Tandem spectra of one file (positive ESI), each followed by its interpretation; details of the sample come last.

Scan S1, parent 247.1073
strong (>30%): 156.081 [C11H10N+] 202.133 247.108 [precursor]
medium (5-30%): 87.101 112.071 120.081 [C8H10N+] 121.064 [C8H9O+] 129.073 130.063 131.086 [C10H11+] 132.080 [C9H10N+] 132.101 144.080 [C10H10N+] 146.059 [C9H8NO+] 155.110 159.088 160.075 [C10H10NO+] 162.054 [C9H8NO2+] 163.038 167.066 170.065 174.092 [C11H12NO+] 175.090 185.077 188.069 201.102 [C12H13N2O+] 202.109 203.078 210.042 217.091 228.122 229.097 [C13H13N2O2+] 230.054 230.086 236.041 245.041
Ion C13H15N2O3+, likely [M+H]+ of C13H14N2O3; structure open. Estimated probability 0.71. tR 1.8 min.

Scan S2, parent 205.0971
strong (>30%): 146.060 [C9H8NO+] 188.071 [C11H10NO2+]
medium (5-30%): 84.083 115.054 [C9H7+] 116.074 118.065 [C8H8N+ from *c1c[nH]c2ccccc12] 120.080 [C8H10N+] 132.080 [C9H10N+ from *Cc1c[nH]c2ccccc12] 143.072 144.080 [C10H10N+] 158.081 159.089 160.090 170.058 182.107 186.073 188.008 189.071 205.100
weak (<5%): 140.065
Likely Tryptophan, NC(Cc1c[nH]c2ccccc12)C(=O)O (C11H12N2O2, [M+H]+). Likely class: Indoles and derivatives. Estimated probability 0.80. tR 1.6 min.
Chance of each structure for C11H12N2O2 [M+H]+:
- Tryptophan, NC(Cc1c[nH]c2ccccc12)C(=O)O: 0.80
- none of these: 0.20

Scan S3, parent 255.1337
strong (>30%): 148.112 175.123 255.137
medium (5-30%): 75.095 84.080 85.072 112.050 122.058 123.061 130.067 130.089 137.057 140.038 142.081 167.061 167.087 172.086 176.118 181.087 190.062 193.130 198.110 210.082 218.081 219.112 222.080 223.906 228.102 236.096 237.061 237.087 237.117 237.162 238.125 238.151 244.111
Neutral losses: 2 H2O to 219.112. By mass alone: 148.112 C10H14N+, 84.080 C5H10N+. tR 1.6 min.

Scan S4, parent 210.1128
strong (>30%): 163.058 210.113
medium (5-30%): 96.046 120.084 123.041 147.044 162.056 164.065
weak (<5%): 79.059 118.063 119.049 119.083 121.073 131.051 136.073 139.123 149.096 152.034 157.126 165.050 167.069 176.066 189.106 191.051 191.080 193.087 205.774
Ion C11H16NO3+, likely [M+H]+ of C11H15NO3; structure open. tR 1.7 min.

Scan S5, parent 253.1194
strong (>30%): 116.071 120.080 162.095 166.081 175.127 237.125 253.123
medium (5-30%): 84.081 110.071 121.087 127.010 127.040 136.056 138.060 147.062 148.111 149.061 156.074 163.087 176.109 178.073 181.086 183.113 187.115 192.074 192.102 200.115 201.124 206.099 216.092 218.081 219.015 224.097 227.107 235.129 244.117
By mass alone: 116.071 C5H10NO2+, 84.081 C5H10N+. tR 1.5 min.

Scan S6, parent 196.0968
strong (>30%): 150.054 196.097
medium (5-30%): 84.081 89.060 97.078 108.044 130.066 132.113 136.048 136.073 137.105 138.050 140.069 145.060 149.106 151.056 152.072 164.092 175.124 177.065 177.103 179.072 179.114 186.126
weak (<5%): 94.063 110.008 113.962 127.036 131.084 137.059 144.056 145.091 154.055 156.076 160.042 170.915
Ion C10H14NO3+, likely [M+H]+ of C10H13NO3; structure open. tR 1.4 min.

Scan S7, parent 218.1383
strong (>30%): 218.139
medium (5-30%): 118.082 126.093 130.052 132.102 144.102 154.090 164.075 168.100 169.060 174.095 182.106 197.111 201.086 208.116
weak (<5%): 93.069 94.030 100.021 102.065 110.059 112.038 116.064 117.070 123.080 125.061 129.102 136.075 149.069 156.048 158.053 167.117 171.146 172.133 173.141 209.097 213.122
The ion is C10H20NO4+. tR 1.5 min.

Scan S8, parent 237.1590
strong (>30%): 220.133 [C13H18NO2+] 237.159 [precursor]
medium (5-30%): 121.064 [C8H9O+] 149.059 [C9H9O2+] 178.073 221.133
weak (<5%): 86.095 [C5H12N+] 120.085 164.070 [C9H10NO2+] 167.084 192.067 192.098 193.099 [C10H13N2O2+] 194.083 218.066 219.153 220.083 221.096
Ion C13H21N2O2+, likely [M+H]+ of C13H20N2O2; structure open. Estimated probability 0.81. tR 1.6 min.
Chance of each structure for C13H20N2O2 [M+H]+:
- N-(4-aminobutyl)-3-(2-hydroxyphenyl)propanamide, NCCCCNC(=O)CCc1ccccc1O: 0.31
- N-(4-aminobutyl)-3-(4-hydroxyphenyl)propanimidic acid, NCCCCNC(=O)CCc1ccc(O)cc1: 0.09
- none of these: 0.60

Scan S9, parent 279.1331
strong (>30%): 116.070 [C5H10NO2+] 136.074 279.133 [precursor]
medium (5-30%): 84.081 [C5H10N+] 107.049 [C7H7O+] 112.052 116.039 118.087 [C5H12NO2+] 119.047 120.080 [C8H10N+] 127.039 [C6H7O3+] 138.131 152.084 163.127 166.092 174.063 175.083 186.091 [C12H12NO+] 188.070 [C11H10NO2+] 195.112 [C10H15N2O2+] 205.096 [C11H13N2O2+] 206.116 210.141 221.098 231.117 232.116 260.095 262.080 262.101 272.134 277.116 277.178
weak (<5%): 111.045 [C6H7O2+] 119.084 139.090 259.109
[M+H]+ of C14H18N2O4; a weak lead is tyrosyl-proline, NC(Cc1ccc(O)cc1)C(=O)N1CCCC1C(=O)O or something close to it. Likely class: Carboxylic acids and derivatives. Estimated probability 0.58. tR 1.5 min.
Chance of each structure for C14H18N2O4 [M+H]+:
- tyrosyl-proline, NC(Cc1ccc(O)cc1)C(=O)N1CCCC1C(=O)O: 0.20
- none of these: 0.80

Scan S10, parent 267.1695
strong (>30%): 137.059 [C8H9O2+] 250.144 [C14H20NO3+] 267.170 [precursor]
medium (5-30%): 84.080 [C5H10N+] 86.096 [C5H12N+] 129.096 130.080 134.096 [C9H12N+] 137.018 138.062 147.112 [C6H15N2O2+] 162.052 166.084 166.123 [C10H16NO+] 178.084 183.151 187.108 [C8H15N2O3+] 188.108 [C12H14NO+] 191.079 202.087 205.134 [C12H17N2O+] 209.138 211.141 225.126 233.094 248.092 249.075 251.149 263.106
weak (<5%): 165.068 179.131 217.102 220.084 233.741 250.807 264.061
Ion C14H23N2O3+, likely [M+H]+ of C14H22N2O3; structure open. Estimated probability 0.83. tR 1.6 min.
Chance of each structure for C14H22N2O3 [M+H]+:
- COc1cc(CCC(=O)NCCCCN)ccc1O: 0.10
- N-(5-aminopentyl)-3-(3,4-dihydroxyphenyl)propanamide, NCCCCCNC(=O)CCc1ccc(O)c(O)c1: 0.05
- none of these: 0.85

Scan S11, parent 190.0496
strong (>30%): 162.055 [C9H8NO2+]
medium (5-30%): 144.043 163.056 190.050 [precursor]
weak (<5%): 100.112
Ion C10H8NO3+, likely [M+H]+ of C10H7NO3; structure open. This scan alone may not settle the call. Estimated probability 0.93. tR 1.8 min.
Chance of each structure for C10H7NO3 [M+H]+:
- Kynurenic acid, O=C(O)c1cc(=O)c2ccccc2[nH]1: 0.45
- 8-hydroxy-2-quinolinecarboxylic acid, O=C(O)c1ccc2cccc(O)c2n1: 0.06
- none of these: 0.49

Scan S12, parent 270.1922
strong (>30%): 183.150 [C10H19N2O+] 211.144 [C11H19N2O2+] 270.193 [precursor]
medium (5-30%): 86.100 116.070 [C5H10NO2+] 127.046 128.067 129.105 130.082 134.099 138.126 140.069 143.055 [C4H7N4O2+] 152.071 [C8H10NO2+] 158.093 [C6H12N3O2+] 164.071 166.122 [C10H16NO+] 178.084 179.074 183.064 189.102 210.093 211.117 [C9H15N4O2+] 212.145 224.125 226.090 229.119 233.135 235.106 251.144 253.073 253.115 253.162 254.167
weak (<5%): 164.097 250.098
Ion formula probably C12H24N5O2+. Estimated probability 0.58. tR 1.6 min.
Chance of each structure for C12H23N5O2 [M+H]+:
- cyclo(L-Leu-Arg), CC(C)CC1NC(=O)C(CCCNC(=N)N)NC1=O: 0.38
- none of these: 0.62

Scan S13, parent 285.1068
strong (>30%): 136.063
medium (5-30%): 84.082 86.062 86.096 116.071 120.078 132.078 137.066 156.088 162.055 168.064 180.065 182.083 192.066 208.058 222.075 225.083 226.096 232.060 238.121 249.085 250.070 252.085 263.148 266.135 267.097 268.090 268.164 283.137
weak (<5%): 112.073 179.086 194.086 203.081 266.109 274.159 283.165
Neutral losses: H2O + NH3 to 250.070, 2 H2O to 249.085. Ranked ion formulas (unconfirmed): C12H17N2O6+ 0.56. The first would be C12H16N2O6 as [M+H]+. Assuming C12H17N2O6+: fragments: 267.097 C12H15N2O5+, 250.070 C12H12NO5+, 232.060 C12H10NO4+, 222.075 C11H12NO4+, 203.081 C11H11N2O2+, 192.066 C10H10NO3+, 182.083 C9H12NO3+, 180.065 C9H10NO3+, 162.055 C9H8NO2+, 116.071 C5H10NO2+, 86.096 C5H12N+, 84.082 C5H10N+. tR 1.5 min.

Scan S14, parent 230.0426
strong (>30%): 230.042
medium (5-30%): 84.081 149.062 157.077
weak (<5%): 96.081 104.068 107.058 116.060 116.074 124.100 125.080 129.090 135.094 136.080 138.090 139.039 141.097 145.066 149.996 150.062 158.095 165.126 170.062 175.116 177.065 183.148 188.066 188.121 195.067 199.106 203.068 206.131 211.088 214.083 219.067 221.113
The ion is C10H9NNaO4+. This ion alone may not settle the call. tR 1.8 min.

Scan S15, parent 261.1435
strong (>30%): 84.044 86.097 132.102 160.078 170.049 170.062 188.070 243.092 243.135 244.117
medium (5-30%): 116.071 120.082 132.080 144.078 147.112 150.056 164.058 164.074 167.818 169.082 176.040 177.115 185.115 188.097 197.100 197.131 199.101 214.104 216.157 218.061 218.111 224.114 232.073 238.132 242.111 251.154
Neutral losses: NH3 to 244.117, C5H7NO3 to 132.102. Ranked ion formulas (unconfirmed): C11H21N2O5+ 0.88. The first would be C11H20N2O5 as [M+H]+. Assuming C11H21N2O5+: fragments: 244.117 C11H18NO5+, 243.135 C11H19N2O4+, 169.082 C4H13N2O5+, 150.056 C8H8NO2+, 147.112 C6H15N2O2+, 132.102 C6H14NO2+, 132.080 C9H10N+, 120.082 C8H10N+, 116.071 C5H10NO2+, 86.097 C5H12N+, 84.044 C4H6NO+. tR 1.6 min.

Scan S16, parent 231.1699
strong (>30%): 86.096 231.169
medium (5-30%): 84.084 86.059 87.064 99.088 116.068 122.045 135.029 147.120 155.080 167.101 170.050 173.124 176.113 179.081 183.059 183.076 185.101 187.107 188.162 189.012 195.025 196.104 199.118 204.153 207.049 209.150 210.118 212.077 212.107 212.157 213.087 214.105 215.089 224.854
Ion formula probably C11H23N2O3+. tR 1.5 min.

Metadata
Source: Mus musculus
Mass spectrometer: maXis
Preparation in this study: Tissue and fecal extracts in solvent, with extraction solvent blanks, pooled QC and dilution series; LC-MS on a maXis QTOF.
Sample metadata: treatment: Streptococcus with PIC; material: cecum
Title: CalTech murine model autism study
